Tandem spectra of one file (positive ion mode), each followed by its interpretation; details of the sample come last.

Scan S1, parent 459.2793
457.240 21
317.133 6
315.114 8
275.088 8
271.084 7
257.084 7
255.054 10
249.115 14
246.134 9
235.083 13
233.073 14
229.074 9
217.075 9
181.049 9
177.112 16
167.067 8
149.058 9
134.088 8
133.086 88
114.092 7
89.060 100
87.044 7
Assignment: Likely decaethylene glycol, OCCOCCOCCOCCOCCOCCOCCOCCOCCOCCO (C20H42O11, [M+H]+). This scan alone may not settle the call. Estimated probability 0.76. Retention 3.1 min.
Assigned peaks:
  249.115 C14H17O4+
  235.083 C9H15O7+
  181.049 C9H9O4+
  177.112 C8H17O4+ from *CCOCCOCCOCCO
  133.086 C6H13O3+ from *CCOCCOCCO
  89.060 C4H9O2+ from *CCOCCO
  87.044 C4H7O2+
Possible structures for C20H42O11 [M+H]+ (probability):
  76% decaethylene glycol, OCCOCCOCCOCCOCCOCCOCCOCCOCCOCCO
  24% other

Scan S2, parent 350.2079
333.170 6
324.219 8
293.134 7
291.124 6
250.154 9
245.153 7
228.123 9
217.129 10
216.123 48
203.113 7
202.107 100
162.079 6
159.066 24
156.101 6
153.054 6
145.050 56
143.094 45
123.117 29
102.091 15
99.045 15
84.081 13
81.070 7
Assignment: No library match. Candidate ion formulas, none certain: C18H28N3O4+ (94% of fragment height). By mass alone: 84.081 C5H10N+. Retention 3.2 min.

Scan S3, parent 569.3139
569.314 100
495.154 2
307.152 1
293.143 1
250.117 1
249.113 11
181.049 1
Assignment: [M+Na]+ of C24H50O13; best candidate, uncertain: dodecaethylene glycol, OCCOCCOCCOCCOCCOCCOCCOCCOCCOCCOCCOCCO. This ion alone may not settle the call. Estimated probability 0.69. Retention 3.3 min.

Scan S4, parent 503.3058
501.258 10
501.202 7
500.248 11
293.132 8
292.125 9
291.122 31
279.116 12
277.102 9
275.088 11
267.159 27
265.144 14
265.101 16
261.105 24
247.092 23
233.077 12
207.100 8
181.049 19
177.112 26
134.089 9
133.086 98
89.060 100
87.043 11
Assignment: Likely undecaethylene glycol, OCCOCCOCCOCCOCCOCCOCCOCCOCCOCCOCCO (C22H46O12, [M+H]+). Likely class: Organooxygen compounds. Estimated probability 0.85. Retention 3.2 min.
Assigned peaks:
  267.159 C15H23O4+
  265.144 C15H21O4+
  207.100 C12H15O3+
  181.049 C9H9O4+
  177.112 C8H17O4+ from *CCOCCOCCOCCO
  133.086 C6H13O3+ from *CCOCCOCCO
  89.060 C4H9O2+ from *CCOCCO
  87.043 C4H7O2+
Possible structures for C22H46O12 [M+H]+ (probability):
  85% undecaethylene glycol, OCCOCCOCCOCCOCCOCCOCCOCCOCCOCCOCCO
  15% other

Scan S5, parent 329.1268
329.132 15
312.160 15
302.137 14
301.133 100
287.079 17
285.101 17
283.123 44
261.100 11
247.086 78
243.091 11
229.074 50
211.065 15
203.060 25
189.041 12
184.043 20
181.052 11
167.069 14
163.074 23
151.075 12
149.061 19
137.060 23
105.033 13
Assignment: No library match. Candidate ion formulas, none certain: C13H21N4O4S+ (92% of fragment height). Losses from the precursor: CO to 301.133, C3H6 to 287.079, CH2O2 to 283.123, C6H12O6 to 149.061. Retention 3.4 min.

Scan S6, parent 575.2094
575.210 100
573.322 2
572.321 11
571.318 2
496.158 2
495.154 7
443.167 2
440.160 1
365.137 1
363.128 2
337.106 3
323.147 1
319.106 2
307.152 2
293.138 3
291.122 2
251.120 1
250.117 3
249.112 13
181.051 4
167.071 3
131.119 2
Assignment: Likely Lyoniside, COc1cc(C2c3c(cc(OC)c(O)c3OC)CC(CO)C2COC2OCC(O)C(O)C2O)cc(OC)c1O or a close isomer (C27H36O12, [M+Na]+). Estimated probability 0.84. Retention 3.3 min.
Assigned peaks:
  575.210 C27H36NaO12+ precursor
  495.154 C23H27O12+
  443.167 C22H28NaO8+
  365.137 C20H22NaO5+
  337.106 C18H18NaO5+
  319.106 C13H19O9+
  181.051 C9H9O4+
  167.071 C9H11O3+
Possible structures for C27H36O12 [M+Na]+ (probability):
  47% Lyoniside, COc1cc(C2c3c(cc(OC)c(O)c3OC)CC(CO)C2COC2OCC(O)C(O)C2O)cc(OC)c1O
  12% COc1cc(C2c3c(cc(OC)c(OC4OCC(O)C(O)C4O)c3OC)CC(CO)C2CO)cc(OC)c1O
  41% other

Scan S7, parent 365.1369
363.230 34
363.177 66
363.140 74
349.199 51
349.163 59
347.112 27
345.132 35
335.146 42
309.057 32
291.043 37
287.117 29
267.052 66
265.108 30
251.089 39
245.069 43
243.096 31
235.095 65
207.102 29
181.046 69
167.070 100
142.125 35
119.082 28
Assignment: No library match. Formula: undetermined. Losses from the precursor: HF to 345.132. By mass alone: 142.125 C8H16NO+. Retention 3.3 min.

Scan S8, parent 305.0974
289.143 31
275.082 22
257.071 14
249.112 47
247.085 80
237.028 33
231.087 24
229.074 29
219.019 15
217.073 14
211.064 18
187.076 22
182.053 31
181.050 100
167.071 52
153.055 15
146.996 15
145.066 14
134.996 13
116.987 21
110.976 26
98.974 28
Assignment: Probably not a sample metabolite as such: calcium adduct ion, CaC11H23NO4S+. Estimated probability 0.57. Retention 3.2 min.

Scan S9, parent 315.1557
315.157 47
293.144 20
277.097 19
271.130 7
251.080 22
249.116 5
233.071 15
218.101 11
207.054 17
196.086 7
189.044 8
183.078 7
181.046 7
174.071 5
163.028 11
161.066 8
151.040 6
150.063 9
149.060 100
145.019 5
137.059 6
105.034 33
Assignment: Tentative composition C17H24NaO4+. Estimated probability 0.50. Retention 3.4 min.
Assigned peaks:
  315.157 C17H24NaO4+ precursor
  183.078 C11H12NaO+
  181.046 C7H10NaO4+
  151.040 C8H7O3+
  149.060 C9H9O2+
  105.034 C7H5O+
Possible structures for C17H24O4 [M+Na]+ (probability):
  19% 2-octanoyloxyethyl benzoate, CCCCCCCC(=O)OCCOC(=O)c1ccccc1
  6% 2-(2-ethylhexanoyloxy)ethyl benzoate, CCCCC(CC)C(=O)OCCOC(=O)c1ccccc1
  75% other

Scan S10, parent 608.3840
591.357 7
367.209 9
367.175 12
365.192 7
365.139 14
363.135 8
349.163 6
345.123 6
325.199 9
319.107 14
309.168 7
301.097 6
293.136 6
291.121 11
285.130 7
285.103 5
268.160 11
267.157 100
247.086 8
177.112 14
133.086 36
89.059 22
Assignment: [M+NH4]+ of C26H54O14; best candidate, uncertain: HO-PEG13-OH, OCCOCCOCCOCCOCCOCCOCCOCCOCCOCCOCCOCCOCCO. Estimated probability 0.65. Retention 3.4 min.
Assigned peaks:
  591.357 C26H55O14+
  309.168 C17H25O5+
  291.121 C16H19O5+
  285.130 C21H17O+
  267.157 C15H23O4+
  177.112 C8H17O4+
  133.086 C6H13O3+
  89.059 C4H9O2+
Possible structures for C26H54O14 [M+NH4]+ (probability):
  65% HO-PEG13-OH, OCCOCCOCCOCCOCCOCCOCCOCCOCCOCCOCCOCCOCCO
  35% other

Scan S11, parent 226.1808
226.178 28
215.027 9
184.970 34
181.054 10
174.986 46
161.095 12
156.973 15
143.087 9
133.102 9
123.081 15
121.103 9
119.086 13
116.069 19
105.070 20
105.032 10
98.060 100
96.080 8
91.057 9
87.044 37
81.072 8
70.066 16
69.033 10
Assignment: Ion C13H24NO2+, likely [M+H]+ of C13H23NO2; structure open. Estimated probability 0.73. Retention 3.2 min.
Assigned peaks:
  226.178 C13H24NO2+ precursor
  133.102 C10H13+
  123.081 C8H11O+
  119.086 C9H11+
  116.069 C5H10NO2+
  105.070 C8H9+
  105.032 C7H5O+
  98.060 C5H8NO+
  96.080 C6H10N+
  87.044 C4H7O2+
  70.066 C4H8N+
  69.033 C4H5O+

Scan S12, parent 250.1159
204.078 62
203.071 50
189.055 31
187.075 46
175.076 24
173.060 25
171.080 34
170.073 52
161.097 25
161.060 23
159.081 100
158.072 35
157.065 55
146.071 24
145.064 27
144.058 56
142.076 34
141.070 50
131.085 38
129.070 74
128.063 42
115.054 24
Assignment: Tentative composition C14H17O4+. What was isolated is the M+1 isotope of that ion. Estimated probability 0.85. Retention 3.3 min.

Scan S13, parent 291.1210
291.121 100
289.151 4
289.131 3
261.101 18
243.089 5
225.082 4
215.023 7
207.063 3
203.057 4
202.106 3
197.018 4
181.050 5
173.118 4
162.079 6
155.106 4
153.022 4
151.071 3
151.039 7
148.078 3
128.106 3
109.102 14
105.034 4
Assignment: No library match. Formula: undetermined. Losses from the precursor: C5H7NO3 to 162.079. Retention 3.2 min.

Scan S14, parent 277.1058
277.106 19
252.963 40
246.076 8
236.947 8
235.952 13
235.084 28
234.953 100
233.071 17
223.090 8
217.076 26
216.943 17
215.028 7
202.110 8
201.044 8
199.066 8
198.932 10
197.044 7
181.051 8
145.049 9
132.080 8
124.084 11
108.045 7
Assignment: Tentative composition C15H17O5+. This scan alone may not settle the call. Much of the strong signal is not assigned to this ion. Retention 3.1 min.

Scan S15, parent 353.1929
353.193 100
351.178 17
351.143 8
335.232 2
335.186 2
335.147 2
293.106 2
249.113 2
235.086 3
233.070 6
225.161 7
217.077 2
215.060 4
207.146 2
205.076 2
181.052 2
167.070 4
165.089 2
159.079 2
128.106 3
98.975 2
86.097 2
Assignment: Tentative composition C17H30NaO6+. This spectrum alone may not be enough to confirm it. Retention 3.1 min.

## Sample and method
Organism: Homo sapiens
MS platform: impact
Study design: Untargeted LC-MS/MS metabolomics of human urine and stool samples from people with type 1 diabetes and non-diabetic controls, with normal or overweight status. The design supports comparing disease groups and body-weight groups.
Sample metadata: method: C18 RP-UHPLC, positive mode, Bruker Maxis Impact; material: Urine
Data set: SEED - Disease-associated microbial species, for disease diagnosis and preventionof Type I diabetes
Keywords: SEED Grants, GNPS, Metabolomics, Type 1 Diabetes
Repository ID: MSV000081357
